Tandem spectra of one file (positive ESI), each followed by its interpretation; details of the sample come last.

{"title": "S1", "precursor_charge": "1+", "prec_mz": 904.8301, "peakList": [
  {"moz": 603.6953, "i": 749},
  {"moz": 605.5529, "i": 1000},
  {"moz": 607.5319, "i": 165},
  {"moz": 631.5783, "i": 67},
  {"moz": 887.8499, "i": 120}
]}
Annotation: Ion formula probably C57H110NO6+. Observed at 28.6 min.

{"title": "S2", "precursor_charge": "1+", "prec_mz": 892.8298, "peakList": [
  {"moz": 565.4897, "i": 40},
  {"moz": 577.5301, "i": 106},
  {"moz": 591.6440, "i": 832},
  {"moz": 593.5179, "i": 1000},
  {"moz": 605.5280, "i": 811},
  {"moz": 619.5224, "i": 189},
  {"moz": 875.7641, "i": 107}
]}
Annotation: Ion formula probably C56H110NO6+. Observed at 28.7 min.

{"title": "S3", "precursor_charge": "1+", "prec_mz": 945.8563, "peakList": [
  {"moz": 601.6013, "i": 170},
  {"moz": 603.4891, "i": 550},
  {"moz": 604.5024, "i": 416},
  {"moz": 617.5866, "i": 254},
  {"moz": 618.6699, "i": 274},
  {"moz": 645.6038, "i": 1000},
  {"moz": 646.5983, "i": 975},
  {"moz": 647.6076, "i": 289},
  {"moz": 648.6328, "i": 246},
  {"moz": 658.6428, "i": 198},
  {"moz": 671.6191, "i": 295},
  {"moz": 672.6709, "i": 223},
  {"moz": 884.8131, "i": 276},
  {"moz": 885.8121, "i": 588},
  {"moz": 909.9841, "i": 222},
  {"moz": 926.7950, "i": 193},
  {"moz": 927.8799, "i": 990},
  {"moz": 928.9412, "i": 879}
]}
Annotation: Ion formula probably C59H113N2O6+. Another ion of the same compound would help confirm this. Observed at 28.7 min.

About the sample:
Organism: Homo sapiens
This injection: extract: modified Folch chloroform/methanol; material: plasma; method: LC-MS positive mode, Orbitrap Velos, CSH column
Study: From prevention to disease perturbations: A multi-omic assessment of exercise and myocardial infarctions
